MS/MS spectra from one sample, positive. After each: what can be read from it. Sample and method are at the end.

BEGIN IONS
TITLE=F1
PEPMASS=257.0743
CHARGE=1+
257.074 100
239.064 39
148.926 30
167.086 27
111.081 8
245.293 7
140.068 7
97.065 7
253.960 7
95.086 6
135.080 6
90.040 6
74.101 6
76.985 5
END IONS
Losses from the precursor: H2O to 239.064. The ion is C8H14N2NaO6+. Another ion of the same compound would help confirm this. It comes off at 2.7 min.

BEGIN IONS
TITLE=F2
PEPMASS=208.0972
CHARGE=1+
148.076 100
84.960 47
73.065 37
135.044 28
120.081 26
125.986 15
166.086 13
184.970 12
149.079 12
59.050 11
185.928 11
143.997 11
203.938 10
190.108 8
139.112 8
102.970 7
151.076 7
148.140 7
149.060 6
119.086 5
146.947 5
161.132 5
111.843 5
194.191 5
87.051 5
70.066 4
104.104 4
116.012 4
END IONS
Losses from the precursor: C2H2O to 166.086, C2H4O2 to 148.076. The ion is C11H14NO3+. A better scan would help confirm this. Estimated probability 0.97. It comes off at 2.7 min.

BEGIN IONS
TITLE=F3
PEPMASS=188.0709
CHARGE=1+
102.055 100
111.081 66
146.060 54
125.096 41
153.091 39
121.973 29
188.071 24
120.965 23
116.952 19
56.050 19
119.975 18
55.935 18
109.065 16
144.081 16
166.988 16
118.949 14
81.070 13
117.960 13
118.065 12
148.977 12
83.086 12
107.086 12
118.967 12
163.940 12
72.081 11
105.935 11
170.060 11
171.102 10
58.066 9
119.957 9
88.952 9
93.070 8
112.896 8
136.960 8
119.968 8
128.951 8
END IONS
Losses from the precursor: H2O to 170.060, C2H2O to 146.060, CO2 to 144.081. Tentative composition C11H10NO2+. Another ion of the same compound would help confirm this. Some main peaks are unassigned, so the spectrum may be mixed. It comes off at 2.8 min.

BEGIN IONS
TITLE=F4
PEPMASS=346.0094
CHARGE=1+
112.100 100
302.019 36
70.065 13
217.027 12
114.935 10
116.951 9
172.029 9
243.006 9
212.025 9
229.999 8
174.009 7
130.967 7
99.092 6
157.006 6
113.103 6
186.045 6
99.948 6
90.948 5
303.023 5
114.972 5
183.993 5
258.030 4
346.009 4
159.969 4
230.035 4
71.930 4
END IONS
Probably not a sample metabolite as such: iron adduct ion, FeC10H14N2O8+. A better scan would help confirm this. Estimated probability 0.70. It comes off at 2.8 min.

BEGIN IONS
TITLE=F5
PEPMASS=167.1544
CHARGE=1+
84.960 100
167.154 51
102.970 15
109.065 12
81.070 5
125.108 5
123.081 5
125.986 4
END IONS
Tentative composition C10H19N2+. This spectrum alone may not be enough to confirm it. Some main peaks are unassigned, so the spectrum may be mixed. It comes off at 2.8 min.

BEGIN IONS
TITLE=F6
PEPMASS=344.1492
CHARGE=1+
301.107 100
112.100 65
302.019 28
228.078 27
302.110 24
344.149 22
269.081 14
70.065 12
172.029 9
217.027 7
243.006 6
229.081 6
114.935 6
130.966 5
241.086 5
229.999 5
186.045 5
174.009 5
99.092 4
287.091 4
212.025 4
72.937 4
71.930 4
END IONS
Probably not a sample metabolite as such: iron adduct ion, FeC13H31NO4Na+. Estimated probability 0.79. It comes off at 2.6 min.

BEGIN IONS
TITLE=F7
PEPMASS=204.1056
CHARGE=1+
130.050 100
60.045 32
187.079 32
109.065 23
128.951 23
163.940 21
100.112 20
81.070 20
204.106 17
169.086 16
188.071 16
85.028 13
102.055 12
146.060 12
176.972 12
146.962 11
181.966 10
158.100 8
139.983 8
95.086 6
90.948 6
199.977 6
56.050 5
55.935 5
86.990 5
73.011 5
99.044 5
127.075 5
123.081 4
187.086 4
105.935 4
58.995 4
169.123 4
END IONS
Losses from the precursor: NH3 to 187.079. The ion is C9H18NO2S+. A better scan would help confirm this. Some main peaks are unassigned, so the spectrum may be mixed. It comes off at 2.7 min.

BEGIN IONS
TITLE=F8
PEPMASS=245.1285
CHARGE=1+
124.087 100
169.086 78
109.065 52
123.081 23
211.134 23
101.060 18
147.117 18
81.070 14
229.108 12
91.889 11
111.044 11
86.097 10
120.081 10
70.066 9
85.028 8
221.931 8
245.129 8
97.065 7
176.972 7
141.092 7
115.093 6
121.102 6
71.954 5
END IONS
Tentative composition C14H17N2O2+. It comes off at 2.8 min.

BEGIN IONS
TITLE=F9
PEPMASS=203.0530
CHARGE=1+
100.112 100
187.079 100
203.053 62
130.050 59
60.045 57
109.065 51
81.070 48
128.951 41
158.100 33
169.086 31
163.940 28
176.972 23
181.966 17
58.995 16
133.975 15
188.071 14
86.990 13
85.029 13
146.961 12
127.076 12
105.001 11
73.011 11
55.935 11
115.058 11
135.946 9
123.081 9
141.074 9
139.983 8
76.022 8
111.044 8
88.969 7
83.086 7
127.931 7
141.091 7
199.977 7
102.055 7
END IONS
Tentative composition C7H8N4NaO2+. Another ion of the same compound would help confirm this. Some main peaks are unassigned, so the spectrum may be mixed. It comes off at 2.7 min.

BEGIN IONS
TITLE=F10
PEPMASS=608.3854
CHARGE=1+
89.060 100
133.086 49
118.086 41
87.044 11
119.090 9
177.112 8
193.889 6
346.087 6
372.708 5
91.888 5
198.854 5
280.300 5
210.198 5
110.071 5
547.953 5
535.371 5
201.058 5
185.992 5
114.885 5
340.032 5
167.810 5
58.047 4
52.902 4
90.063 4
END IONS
Tentative composition C26H58NO14+. Estimated probability 0.85. It comes off at 2.8 min.

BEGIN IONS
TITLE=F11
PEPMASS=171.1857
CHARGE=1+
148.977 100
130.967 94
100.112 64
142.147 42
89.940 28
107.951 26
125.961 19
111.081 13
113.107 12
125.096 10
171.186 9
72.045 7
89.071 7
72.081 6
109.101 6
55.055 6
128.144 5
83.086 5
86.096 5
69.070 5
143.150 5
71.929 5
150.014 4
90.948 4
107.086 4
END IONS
The ion is C10H23N2+. A better scan would help confirm this. Some main peaks are unassigned, so the spectrum may be mixed. It comes off at 2.7 min.

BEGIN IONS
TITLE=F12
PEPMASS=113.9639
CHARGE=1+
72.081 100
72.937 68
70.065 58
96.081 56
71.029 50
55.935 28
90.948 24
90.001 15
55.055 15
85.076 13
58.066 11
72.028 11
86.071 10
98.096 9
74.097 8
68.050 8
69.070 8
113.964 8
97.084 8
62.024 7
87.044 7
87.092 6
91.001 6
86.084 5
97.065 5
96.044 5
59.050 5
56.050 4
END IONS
Probably not a sample metabolite as such: iron adduct ion, FeC2H4NO+. A better scan would help confirm this. Estimated probability 0.95. It comes off at 2.8 min.

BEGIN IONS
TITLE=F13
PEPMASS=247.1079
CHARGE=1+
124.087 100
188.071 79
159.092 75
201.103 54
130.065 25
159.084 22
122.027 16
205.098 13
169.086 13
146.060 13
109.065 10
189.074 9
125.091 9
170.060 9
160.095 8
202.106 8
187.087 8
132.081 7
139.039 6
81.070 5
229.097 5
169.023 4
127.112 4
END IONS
Losses from the precursor: C2H2O to 205.098, CH2O2 to 201.103. C13H15N2O3+; most likely C13H14N2O3 as [M+H]+. No structure assigned. Estimated probability 0.92. It comes off at 2.8 min.
Possible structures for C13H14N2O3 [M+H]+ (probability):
38% N-Acetyltryptophan, CC(=O)NC(Cc1c[nH]c2ccccc12)C(=O)O
3% CC(=O)C(=O)NCCc1c[nH]c2ccc(O)cc12 (in silico)
59% not listed

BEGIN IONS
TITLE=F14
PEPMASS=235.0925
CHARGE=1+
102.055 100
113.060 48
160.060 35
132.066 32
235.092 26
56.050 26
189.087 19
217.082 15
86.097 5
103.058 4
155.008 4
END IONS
Losses from the precursor: H2O to 217.082, CH2O2 to 189.087, C2H5NO2 to 160.060. [M+H]+ of C8H14N2O6; best candidate, uncertain: Ethylenediaminetriacetic acid, O=C(O)CNCCN(CC(=O)O)CC(=O)O. Likely class: Carboxylic acids and derivatives. Estimated probability 0.69. It comes off at 2.7 min.
Possible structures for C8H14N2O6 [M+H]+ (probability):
69% Ethylenediaminetriacetic acid, O=C(O)CNCCN(CC(=O)O)CC(=O)O
31% not listed

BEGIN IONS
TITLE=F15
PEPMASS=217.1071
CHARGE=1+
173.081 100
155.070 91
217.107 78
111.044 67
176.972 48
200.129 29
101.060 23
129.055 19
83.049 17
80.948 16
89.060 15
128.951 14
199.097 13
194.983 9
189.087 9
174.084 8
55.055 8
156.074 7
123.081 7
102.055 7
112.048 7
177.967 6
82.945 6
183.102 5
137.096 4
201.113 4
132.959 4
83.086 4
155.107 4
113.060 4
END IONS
Losses from the precursor: H2O to 199.097. C10H17O5+; most likely C10H16O5 as [M+H]+. No structure assigned. Estimated probability 0.72. It comes off at 2.6 min.
Possible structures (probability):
46% Lactone G (AA-DEG), O=C1CCCCC(=O)OCCOCCO1 as [M+H]+
7% bis(2-hydroxyethyl) hexanedioate, O=C(CCCCC(=O)OCCO)OCCO as [M+H-H2O]+
47% not listed

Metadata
Organism or sample type: Homo sapiens
MS platform: Q Exactive
Study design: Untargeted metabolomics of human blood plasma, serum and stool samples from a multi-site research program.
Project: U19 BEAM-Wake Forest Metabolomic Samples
